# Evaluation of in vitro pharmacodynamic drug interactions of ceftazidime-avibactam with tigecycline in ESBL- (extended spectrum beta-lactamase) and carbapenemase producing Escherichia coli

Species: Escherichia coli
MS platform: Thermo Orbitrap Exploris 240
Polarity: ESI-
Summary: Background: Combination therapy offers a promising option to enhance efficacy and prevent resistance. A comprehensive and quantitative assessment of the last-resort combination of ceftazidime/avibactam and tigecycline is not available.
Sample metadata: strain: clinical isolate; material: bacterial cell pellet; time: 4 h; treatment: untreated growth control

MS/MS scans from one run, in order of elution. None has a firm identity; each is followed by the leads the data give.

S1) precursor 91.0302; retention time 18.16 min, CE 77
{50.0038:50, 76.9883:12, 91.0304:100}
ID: Likely formula C5H4N2 ([M-H]-, ion C5H3N2-). A better scan would help confirm this. (p = 0.86).
Ranked candidates for C5H4N2 [M-H]-: Pyrrole-2-carbonitrile, N#Cc1ccc[nH]1 (0.37); 1H-pyrrole-3-carbonitrile, N#Cc1cc[nH]c1 (0.06); other (0.57)
Assigned peaks: 50.0038: C3N- (loss of C2H3N); 91.0304: C5H3N2- (precursor)

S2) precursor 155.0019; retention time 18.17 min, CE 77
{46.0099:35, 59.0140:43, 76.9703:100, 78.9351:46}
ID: Tentative composition C3H7O5S-. (p = 0.80).
Ranked candidates for C3H8O5S [M-H]-: methyl 2,2-dihydroxyethanesulfonate, COS(=O)(=O)CC(O)O (0.08); 2-hydroxypropan-2-yl hydrogen sulfate, CC(C)(O)OS(=O)(=O)O (0.04); other (0.88)
Assigned peaks: 59.0140: C2H3O2- (loss of CH4O3S); 76.9703: CHO2S- (loss of C2H6O3)

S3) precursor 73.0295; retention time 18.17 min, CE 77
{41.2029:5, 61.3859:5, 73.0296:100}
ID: Tentative composition C3H5O2-. A better scan would help confirm this.

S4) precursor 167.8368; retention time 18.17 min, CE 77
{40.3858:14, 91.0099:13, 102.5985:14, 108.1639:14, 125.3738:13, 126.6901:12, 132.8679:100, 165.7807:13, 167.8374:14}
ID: Likely inorganic or metal-containing ion. A better scan would help confirm this. (p = 0.78)

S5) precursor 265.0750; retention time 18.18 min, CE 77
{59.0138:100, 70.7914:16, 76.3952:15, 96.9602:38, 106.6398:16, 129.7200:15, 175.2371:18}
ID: Tentative composition C10H17O6S-. A better scan would help confirm this. (p = 0.88).
Assigned peaks: 59.0138: C2H3O2-; 96.9602: HO4S-

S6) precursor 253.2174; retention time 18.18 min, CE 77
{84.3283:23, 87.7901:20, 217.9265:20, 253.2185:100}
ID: The ion is C16H29O2-. A better scan would help confirm this.

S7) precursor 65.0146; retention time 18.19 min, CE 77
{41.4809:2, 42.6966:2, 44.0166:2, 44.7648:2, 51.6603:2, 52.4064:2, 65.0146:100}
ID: The ion is C3HN2-. A better scan would help confirm this.

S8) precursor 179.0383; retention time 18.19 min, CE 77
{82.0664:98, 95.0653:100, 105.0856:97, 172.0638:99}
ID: Tentative composition C6H11O4S-. A better scan would help confirm this. Much of the strong signal is not assigned to this ion.

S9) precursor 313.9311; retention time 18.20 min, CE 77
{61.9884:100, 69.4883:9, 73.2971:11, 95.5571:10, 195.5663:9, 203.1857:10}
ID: Likely inorganic or metal-containing ion. A better scan would help confirm this. (p = 0.78)

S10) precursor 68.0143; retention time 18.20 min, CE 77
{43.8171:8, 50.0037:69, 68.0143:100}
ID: Likely formula C3H3NO ([M-H]-, ion C3H2NO-). A better scan would help confirm this. (p = 0.83).
Ranked candidates for C3H3NO [M-H]-: 2-aminocycloprop-2-en-1-one, Nc1cc1=O (0.11); Propiolamide, C#CC(N)=O (0.08); 3-iminoprop-2-enal, N=C=CC=O (0.06); Isoxazole, c1cnoc1 (0.03); other (0.72)
Assigned peaks: 50.0037: C3N- (loss of H2O); 68.0143: C3H2NO- (precursor)

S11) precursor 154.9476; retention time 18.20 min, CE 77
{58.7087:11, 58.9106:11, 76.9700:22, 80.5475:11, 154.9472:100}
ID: Tentative composition C2H3O4S2-. A better scan would help confirm this. The spectrum may be mixed.

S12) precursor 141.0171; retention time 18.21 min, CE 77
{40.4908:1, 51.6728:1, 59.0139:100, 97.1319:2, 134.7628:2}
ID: Tentative composition C4H6NaO4-. This ion alone may not settle the call. (p = 0.73).
Assigned peaks: 59.0139: C2H3O2- (loss of C2H3NaO2)

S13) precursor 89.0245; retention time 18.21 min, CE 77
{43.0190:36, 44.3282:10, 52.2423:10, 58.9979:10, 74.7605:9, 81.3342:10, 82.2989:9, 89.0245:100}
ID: The ion is C3H5O3-. A better scan would help confirm this.

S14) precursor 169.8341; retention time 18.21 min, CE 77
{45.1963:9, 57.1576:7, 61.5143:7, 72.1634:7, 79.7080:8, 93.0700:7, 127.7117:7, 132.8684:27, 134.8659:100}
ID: Likely inorganic or metal-containing ion. A better scan would help confirm this. (p = 0.78)

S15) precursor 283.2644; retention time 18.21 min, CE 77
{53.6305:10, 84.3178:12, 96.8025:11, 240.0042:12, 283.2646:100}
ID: The ion is C18H35O2-. A better scan would help confirm this.

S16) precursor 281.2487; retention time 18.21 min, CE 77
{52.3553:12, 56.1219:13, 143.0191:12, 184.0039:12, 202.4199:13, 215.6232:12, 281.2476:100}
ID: The ion is C18H33O2-. A better scan would help confirm this.

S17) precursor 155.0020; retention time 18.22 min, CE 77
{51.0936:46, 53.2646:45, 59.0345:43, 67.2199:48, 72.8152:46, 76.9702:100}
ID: The ion is C3H7O5S-. A better scan would help confirm this.

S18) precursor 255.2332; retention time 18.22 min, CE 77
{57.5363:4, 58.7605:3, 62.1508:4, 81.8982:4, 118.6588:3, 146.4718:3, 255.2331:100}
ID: The ion is C16H31O2-. A better scan would help confirm this.

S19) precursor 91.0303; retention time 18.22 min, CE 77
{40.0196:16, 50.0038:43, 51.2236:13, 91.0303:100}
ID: The ion is C5H3N2-. A better scan would help confirm this. (p = 0.95).
Assigned peaks: 50.0038: C3N- (loss of C2H3N); 91.0303: C5H3N2- (precursor)

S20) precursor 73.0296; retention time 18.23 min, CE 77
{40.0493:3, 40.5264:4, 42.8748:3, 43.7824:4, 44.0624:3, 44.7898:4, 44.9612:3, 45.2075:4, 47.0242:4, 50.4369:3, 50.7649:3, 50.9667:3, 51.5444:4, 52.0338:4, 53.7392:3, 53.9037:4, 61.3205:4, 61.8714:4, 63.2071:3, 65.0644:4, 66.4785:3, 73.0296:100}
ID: Tentative composition C3H5O2-.

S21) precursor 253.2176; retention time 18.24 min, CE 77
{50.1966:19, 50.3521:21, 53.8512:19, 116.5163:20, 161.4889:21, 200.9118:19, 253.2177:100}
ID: The ion is C16H29O2-. A better scan would help confirm this. Much of the strong signal is not assigned to this ion.

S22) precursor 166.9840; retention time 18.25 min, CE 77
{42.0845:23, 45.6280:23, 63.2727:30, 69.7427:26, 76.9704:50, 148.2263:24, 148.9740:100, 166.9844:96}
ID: Likely inorganic or metal-containing ion. (p = 0.80)
